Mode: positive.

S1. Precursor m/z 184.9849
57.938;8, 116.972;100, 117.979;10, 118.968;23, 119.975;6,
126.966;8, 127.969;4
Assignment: Likely inorganic or metal-containing ion. (p = 0.80). Elutes at 11.4 min.

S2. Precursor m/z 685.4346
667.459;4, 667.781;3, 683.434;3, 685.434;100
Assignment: Composition C42H63NaO4P+; not identified further. Another ion of the same compound would help confirm this. Elutes at 11.8 min.

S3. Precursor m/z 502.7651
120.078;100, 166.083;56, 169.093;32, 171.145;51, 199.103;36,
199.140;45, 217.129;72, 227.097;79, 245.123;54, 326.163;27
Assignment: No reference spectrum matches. No confident formula. Elutes at 4.7 min.

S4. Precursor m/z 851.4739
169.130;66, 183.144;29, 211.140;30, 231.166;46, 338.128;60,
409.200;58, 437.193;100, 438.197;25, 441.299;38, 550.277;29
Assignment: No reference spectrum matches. No confident formula. Elutes at 5.2 min.

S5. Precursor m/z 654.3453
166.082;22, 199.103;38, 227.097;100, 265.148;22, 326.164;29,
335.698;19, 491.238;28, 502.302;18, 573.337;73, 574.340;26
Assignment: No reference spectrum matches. No confident formula. Elutes at 4.8 min.

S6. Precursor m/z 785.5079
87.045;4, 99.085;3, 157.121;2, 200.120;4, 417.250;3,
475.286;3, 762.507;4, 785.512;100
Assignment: Composition C44H75NaO8P+; not identified further. Another ion of the same compound would help confirm this. Elutes at 10.4 min.

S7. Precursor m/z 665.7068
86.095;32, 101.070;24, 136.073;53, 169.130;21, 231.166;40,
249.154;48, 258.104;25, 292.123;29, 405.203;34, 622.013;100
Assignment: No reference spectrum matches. No confident formula. By mass alone: 86.095 C5H12N+. Elutes at 5.0 min.

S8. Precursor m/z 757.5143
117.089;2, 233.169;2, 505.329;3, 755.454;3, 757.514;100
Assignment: Ion formula probably C43H75NaO7P+. Another ion of the same compound would help confirm this. Elutes at 9.9 min.

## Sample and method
Source given for the study: food metagenome
Instrument: maXis
Method: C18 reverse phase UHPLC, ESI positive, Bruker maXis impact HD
Extract: ethanol-water (19:1)
Material: Cheese_sheep_hard
Setting: solid material, frozen
Study: GFOP - Food - Beverage - Data set 1
